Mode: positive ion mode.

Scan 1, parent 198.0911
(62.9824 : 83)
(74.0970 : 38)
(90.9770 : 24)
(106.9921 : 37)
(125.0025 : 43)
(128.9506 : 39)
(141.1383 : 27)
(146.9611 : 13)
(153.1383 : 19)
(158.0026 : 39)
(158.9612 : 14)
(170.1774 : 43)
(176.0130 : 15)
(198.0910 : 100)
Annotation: Unassigned. RT 4.3 min.

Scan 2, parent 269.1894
(57.0706 : 13) [C4H9+]
(69.0704 : 22) [C5H9+]
(80.9483 : 26)
(83.0859 : 14) [C6H11+]
(85.0652 : 100) [C5H9O+]
(97.1016 : 10) [C7H13+]
(98.9844 : 20)
(132.9872 : 16)
(135.0026 : 39)
(169.1010 : 33) [C13H13+]
(209.1321 : 27) [C16H17+ (loss of C3H8O)]
(211.1477 : 30) [C16H19+ (loss of C3H6O)]
(226.2525 : 13)
(251.1787 : 20) [C19H23+ (loss of H2O)]
Annotation: Tentative composition C19H25O+. Estimated probability 0.83. RT 5.3 min.

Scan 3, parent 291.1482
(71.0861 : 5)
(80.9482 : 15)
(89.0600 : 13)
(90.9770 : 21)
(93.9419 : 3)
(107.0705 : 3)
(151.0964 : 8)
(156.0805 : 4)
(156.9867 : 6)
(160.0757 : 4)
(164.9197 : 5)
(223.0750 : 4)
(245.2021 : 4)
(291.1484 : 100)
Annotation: By mass alone: 156.0805 C11H10N+, 107.0705 C4H11O3+, 89.0600 C4H9O2+. RT 5.3 min.

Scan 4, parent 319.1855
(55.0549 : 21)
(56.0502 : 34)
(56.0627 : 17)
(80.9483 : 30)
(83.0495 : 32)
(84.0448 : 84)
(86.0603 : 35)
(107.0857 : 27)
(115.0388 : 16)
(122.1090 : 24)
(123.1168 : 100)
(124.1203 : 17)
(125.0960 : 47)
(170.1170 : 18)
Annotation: By mass alone: 125.0960 C8H13O+, 123.1168 C9H15+, 115.0388 C5H7O3+, 107.0857 C8H11+, 86.0603 C4H8NO+, 84.0448 C4H6NO+, 83.0495 C5H7O+. Candidate ion formulas, none certain: C14H27N2O6+ (score 0.46, explains 58%). RT 4.8 min.

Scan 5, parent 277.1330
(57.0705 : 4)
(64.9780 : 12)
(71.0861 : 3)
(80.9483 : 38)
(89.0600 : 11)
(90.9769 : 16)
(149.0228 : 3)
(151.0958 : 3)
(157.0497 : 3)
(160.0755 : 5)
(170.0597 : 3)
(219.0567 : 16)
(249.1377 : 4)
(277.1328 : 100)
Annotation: Neutral losses: CO to 249.1377. By mass alone: 89.0600 C4H9O2+. RT 5.0 min.

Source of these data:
Organism or sample type: Homo sapiens
Mass spectrometer: Q Exactive
This injection: material: blood plasma
Dataset: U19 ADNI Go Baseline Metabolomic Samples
Keywords: plasma
Accession: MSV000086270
